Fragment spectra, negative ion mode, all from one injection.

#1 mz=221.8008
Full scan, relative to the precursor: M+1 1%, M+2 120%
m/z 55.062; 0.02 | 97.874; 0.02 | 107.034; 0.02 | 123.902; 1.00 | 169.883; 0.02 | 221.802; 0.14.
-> Reads as inorganic or metal-containing ion. Estimated probability 0.65. Eluted at 644 s. Energy setting: 77.

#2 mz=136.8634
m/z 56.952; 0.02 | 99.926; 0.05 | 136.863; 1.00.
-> Reads as inorganic or metal-containing ion. This scan alone may not settle the call. Estimated probability 0.78. Eluted at 644 s. Energy setting: 77.

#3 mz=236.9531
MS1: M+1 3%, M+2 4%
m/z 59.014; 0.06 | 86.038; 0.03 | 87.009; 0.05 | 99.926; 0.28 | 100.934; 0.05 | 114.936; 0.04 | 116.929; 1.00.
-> Reads as inorganic or metal-containing ion. This scan alone may not settle the call. Estimated probability 0.78. Eluted at 645 s. Energy setting: 77.

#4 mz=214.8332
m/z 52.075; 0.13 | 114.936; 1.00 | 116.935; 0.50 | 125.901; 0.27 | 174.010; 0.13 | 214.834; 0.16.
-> Reads as inorganic or metal-containing ion. Estimated probability 0.80. Eluted at 645 s. Energy setting: 77.

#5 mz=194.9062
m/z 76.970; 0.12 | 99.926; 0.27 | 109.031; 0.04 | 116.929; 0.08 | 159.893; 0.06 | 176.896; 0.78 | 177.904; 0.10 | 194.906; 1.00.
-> Reads as inorganic or metal-containing ion. Estimated probability 0.80. Eluted at 646 s. Energy setting: 77.

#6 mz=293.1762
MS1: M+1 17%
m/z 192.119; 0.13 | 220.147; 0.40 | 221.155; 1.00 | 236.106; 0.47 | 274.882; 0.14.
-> Formula candidates: C17H25O4- (76% of fragment height). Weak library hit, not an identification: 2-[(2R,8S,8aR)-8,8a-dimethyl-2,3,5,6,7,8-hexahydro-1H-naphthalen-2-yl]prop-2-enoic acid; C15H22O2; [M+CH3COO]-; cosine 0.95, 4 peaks. Eluted at 646 s. Energy setting: 77.

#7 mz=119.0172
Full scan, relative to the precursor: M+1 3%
m/z 60.975; 0.20 CHOS- (C3H6O lost) | 65.894; 0.07 | 76.970; 0.75 CHO2S- (C3H6 lost) | 119.017; 1.00 precursor.
-> Ion C4H7O2S-, likely [M-H]- of C4H8O2S; structure open. Estimated probability 0.71. Eluted at 646 s. Energy setting: 77.

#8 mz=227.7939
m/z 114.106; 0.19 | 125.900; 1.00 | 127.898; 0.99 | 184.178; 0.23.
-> Reads as inorganic or metal-containing ion. Estimated probability 0.65. Eluted at 646 s. Energy setting: 77.

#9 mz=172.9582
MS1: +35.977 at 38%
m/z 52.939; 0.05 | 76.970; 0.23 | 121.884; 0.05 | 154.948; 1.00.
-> Reads as inorganic or metal-containing ion. This scan alone may not settle the call. Estimated probability 0.78. Eluted at 647 s. Energy setting: 77.

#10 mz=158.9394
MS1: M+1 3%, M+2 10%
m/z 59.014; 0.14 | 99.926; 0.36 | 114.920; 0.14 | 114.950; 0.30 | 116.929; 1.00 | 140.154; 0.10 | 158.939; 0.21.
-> Reads as inorganic or metal-containing ion. Estimated probability 0.80. Eluted at 647 s. Energy setting: 77.

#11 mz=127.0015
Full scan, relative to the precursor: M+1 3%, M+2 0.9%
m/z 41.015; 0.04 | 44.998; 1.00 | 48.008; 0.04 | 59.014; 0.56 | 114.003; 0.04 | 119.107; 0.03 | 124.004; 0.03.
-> Probably not a sample metabolite as such: salt cluster ion, C3H4O4Na-. This scan alone may not settle the call. Estimated probability 0.95. Eluted at 647 s. Energy setting: 77.

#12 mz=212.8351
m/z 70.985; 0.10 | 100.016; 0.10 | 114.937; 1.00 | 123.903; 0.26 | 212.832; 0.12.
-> Reads as inorganic or metal-containing ion. This scan alone may not settle the call. Estimated probability 0.78. Eluted at 647 s. Energy setting: 77.

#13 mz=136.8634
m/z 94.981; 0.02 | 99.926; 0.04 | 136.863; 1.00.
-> Reads as inorganic or metal-containing ion. This scan alone may not settle the call. Estimated probability 0.78. Eluted at 648 s. Energy setting: 77.

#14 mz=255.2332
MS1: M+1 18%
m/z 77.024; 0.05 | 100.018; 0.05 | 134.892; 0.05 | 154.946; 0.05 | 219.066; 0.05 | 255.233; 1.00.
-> The ion is C16H31O2-. Eluted at 648 s. Energy setting: 77.

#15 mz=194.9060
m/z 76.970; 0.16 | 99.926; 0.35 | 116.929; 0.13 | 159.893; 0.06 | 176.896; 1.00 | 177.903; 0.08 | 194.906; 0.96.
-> Reads as inorganic or metal-containing ion. Estimated probability 0.80. Eluted at 649 s. Energy setting: 77.

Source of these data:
Mass spectrometer: Thermo Orbitrap Exploris 240
This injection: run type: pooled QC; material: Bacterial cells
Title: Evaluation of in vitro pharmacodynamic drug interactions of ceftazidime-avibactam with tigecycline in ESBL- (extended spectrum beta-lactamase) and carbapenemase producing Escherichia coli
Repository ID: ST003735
